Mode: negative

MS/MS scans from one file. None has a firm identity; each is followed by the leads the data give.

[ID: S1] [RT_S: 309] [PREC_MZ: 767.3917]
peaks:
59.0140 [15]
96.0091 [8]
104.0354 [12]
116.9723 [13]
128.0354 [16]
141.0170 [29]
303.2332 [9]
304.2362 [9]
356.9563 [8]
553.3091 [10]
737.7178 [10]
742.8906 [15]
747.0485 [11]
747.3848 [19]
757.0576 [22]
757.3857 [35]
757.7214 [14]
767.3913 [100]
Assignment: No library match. No confident formula. Neutral losses: HF to 747.3848.

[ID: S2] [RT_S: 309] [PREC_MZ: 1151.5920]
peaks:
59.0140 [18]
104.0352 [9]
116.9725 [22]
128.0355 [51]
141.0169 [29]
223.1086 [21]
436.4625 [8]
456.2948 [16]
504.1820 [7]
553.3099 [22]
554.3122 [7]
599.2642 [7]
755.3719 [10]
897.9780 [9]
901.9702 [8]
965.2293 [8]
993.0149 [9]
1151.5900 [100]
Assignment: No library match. No confident formula.

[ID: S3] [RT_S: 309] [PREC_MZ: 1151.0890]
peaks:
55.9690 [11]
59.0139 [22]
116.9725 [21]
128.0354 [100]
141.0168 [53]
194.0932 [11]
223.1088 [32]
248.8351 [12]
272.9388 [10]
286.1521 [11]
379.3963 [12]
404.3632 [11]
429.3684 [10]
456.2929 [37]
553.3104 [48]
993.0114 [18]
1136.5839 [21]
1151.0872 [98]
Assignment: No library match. No confident formula.

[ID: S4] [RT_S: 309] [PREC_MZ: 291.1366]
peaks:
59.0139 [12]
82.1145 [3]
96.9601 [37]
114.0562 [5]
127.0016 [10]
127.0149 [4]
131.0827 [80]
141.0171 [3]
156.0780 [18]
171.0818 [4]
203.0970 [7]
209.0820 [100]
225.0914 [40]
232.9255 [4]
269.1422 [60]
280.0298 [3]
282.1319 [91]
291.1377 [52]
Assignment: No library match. No confident formula.

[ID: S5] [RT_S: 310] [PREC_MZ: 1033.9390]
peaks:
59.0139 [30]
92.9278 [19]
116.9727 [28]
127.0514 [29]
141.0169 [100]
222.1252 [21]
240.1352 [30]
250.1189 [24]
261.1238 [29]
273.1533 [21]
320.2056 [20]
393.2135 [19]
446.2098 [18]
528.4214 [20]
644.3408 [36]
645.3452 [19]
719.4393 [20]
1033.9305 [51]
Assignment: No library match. No confident formula.

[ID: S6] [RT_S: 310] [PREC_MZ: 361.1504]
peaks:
59.0139 [13] "C2H3O2-"
71.0139 [6] "C3H3O2-"
72.9931 [5] "C2HO3-"
73.0294 [4] "C3H5O2-"
75.0088 [12] "C2H3O3-"
85.0296 [9] "C4H5O2-"
87.0089 [6] "C3H3O3-"
113.0245 [20] "C5H5O3-"
121.0297 [13] "C7H5O2-"
175.0249 [6] "C6H7O6-"
185.1183 [17] "C10H17O3-"
196.9360 [7]
202.9875 [8]
217.0033 [9]
279.0184 [26]
342.9613 [10]
344.9411 [16]
361.1505 [100] "C16H25O9- (precursor)"
Assignment: Likely formula C16H26O9 ([M-H]-, ion C16H25O9-). Confidence 0.82.

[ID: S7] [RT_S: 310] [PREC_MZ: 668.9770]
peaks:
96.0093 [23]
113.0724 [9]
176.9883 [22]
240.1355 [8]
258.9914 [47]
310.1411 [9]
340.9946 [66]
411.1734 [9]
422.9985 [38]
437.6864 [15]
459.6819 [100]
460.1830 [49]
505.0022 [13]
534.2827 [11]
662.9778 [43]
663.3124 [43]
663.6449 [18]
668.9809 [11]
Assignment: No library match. No confident formula.

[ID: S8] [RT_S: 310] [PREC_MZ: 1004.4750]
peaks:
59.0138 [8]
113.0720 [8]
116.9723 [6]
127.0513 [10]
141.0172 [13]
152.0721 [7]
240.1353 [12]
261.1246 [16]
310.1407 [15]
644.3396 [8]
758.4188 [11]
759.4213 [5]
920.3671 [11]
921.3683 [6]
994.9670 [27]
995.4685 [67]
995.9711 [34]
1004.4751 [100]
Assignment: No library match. No confident formula.

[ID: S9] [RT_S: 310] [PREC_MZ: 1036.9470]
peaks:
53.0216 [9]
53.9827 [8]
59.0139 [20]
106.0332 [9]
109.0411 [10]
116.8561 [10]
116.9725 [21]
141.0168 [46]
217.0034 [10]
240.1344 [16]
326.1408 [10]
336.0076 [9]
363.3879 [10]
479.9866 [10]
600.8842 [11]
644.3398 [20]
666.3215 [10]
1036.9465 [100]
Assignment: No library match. No confident formula.

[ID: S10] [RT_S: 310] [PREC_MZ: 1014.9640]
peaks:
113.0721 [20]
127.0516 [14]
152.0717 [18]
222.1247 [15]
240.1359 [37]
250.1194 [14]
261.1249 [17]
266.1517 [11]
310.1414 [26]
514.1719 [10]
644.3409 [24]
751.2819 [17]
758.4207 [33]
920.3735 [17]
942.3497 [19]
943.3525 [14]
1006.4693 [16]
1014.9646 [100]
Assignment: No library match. No confident formula.

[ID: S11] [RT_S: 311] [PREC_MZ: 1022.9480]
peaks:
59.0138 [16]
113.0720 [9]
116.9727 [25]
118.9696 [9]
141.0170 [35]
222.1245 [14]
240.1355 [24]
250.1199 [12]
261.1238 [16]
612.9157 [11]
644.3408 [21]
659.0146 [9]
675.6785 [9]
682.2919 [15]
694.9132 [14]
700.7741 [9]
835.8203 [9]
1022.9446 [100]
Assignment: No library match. No confident formula.

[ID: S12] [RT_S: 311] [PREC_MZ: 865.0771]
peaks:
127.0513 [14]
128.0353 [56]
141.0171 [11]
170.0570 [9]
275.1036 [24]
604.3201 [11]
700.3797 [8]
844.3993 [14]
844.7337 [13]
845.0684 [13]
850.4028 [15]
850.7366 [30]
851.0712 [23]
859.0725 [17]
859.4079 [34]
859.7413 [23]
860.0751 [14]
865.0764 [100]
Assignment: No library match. No confident formula.

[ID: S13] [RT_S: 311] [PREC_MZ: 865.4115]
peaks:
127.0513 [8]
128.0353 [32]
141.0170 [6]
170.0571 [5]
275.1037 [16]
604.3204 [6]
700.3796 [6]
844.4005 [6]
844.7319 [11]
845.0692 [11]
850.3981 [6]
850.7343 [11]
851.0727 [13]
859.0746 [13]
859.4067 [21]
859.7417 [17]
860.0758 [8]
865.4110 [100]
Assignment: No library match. No confident formula.

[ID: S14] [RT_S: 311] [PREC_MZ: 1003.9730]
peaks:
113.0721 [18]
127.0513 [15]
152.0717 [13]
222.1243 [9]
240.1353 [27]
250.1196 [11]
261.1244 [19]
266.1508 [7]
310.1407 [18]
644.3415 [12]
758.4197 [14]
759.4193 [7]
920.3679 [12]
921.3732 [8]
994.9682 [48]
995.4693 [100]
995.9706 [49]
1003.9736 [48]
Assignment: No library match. No confident formula.

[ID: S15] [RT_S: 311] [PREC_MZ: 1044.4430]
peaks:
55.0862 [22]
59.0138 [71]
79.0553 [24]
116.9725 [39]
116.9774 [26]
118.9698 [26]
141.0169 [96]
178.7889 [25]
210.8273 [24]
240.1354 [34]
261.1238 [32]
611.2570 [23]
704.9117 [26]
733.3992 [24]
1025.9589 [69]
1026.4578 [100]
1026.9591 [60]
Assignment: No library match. No confident formula.

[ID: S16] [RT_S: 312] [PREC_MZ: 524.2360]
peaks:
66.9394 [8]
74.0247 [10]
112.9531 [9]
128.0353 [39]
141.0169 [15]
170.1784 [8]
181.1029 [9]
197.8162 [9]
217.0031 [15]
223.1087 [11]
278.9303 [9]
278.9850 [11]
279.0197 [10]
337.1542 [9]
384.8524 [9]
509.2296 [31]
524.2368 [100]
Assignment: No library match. No confident formula.

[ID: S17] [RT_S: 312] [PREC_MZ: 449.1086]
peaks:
59.0139 [60] "C2H3O2-"
71.0139 [26] "C3H3O2-"
73.0297 [17] "C3H5O2-"
75.0088 [19] "C2H3O3-"
85.0296 [43] "C4H5O2-"
113.0246 [93] "C5H5O3-"
121.0297 [100] "C7H5O2-"
141.0171 [37]
152.9962 [81]
202.9874 [24]
203.0330 [98]
214.0638 [41] "C13H10O3-•"
217.0038 [36]
229.0876 [23] "C14H13O3-"
273.0767 [69] "C15H13O5-"
366.9112 [20]
402.6870 [18]
449.1025 [16]
Assignment: Likely formula C21H22O11 ([M-H]-, ion C21H21O11-). Confidence 0.71.

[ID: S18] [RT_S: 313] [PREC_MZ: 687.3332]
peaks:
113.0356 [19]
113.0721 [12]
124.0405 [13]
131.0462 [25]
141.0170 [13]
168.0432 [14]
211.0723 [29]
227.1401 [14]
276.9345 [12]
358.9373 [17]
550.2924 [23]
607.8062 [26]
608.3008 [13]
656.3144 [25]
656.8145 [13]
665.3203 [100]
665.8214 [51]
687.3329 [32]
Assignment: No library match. No confident formula.

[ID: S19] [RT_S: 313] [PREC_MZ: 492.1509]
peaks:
56.0162 [10]
56.0220 [8]
59.0139 [21] "C2H3O2-"
63.0174 [9]
78.0082 [8]
85.0295 [20] "C4H5O2-"
111.8531 [9]
113.0245 [66] "C5H5O3-"
168.1191 [9]
176.9885 [30] "CH5O10-"
183.1777 [9]
203.0587 [10] "C11H9NO3-•"
218.0820 [22] "C12H12NO3-"
316.1186 [41] "C17H18NO5-"
334.9770 [51]
350.9388 [18]
405.2301 [9]
492.1513 [100] "C23H26NO11- (precursor)"
Assignment: Tentative composition C23H26NO11-. Confidence 0.71.

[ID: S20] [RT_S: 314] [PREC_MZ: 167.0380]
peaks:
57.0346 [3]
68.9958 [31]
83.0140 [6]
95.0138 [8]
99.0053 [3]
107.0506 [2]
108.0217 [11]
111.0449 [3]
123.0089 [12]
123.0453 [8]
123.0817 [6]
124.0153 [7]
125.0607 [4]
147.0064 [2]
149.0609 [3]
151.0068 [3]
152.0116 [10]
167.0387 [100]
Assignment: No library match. No confident formula.

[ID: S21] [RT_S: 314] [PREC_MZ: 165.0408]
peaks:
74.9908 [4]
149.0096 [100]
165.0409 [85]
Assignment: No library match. Candidate ion formulas, none certain: C6H13OS2- (83% of fragment height).

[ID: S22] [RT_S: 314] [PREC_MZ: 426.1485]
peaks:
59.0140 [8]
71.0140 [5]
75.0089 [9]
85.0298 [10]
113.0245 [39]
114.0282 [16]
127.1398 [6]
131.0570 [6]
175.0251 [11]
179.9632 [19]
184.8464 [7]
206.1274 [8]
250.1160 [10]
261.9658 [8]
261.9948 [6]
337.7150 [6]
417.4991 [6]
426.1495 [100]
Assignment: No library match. No confident formula. Neutral losses: C6H8O6 to 250.1160.

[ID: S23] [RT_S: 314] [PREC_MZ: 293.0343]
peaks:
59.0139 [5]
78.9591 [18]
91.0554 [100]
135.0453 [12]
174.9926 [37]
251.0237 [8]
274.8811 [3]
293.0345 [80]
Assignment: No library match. Candidate ion formulas, none certain: C10H15O6P2- (91% of fragment height). Top candidate: [M-H]- of C10H16O6P2. Assuming C10H15O6P2-: assigned ions: 251.0237 C8H13O5P2-, 174.9926 C2H9O5P2-, 135.0453 C8H7O2-, 91.0554 C7H7-, 78.9591 O3P-, 59.0139 C2H3O2-.

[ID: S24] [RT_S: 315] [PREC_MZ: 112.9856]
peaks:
57.0346 [2]
68.9958 [100] "CF3- (CO2 lost)"
85.0295 [10]
112.9855 [33] "C2F3O2- (precursor)"
Assignment: Likely Trifluoroacetic acid, O=C(O)C(F)(F)F (C2HF3O2, [M-H]-). Likely class: Carboxylic acids and derivatives. Confidence 0.82.
Possible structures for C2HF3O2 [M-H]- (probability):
Trifluoroacetic acid, O=C(O)C(F)(F)F (0.82)
not listed (0.18)

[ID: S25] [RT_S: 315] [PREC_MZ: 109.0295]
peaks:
54.0349 [1]
65.0398 [10] "C5H5- (CO2 lost)"
67.0190 [4] "C4H3O- (C2H2O lost)"
109.0296 [100] "C6H5O2- (precursor)"
Assignment: Tentatively Resorcinol, Oc1cccc(O)c1 or a related isomer (C6H6O2, [M-H]-). Confidence 0.65.
Possible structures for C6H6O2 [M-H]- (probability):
Resorcinol, Oc1cccc(O)c1 (0.30)
not listed (0.70)
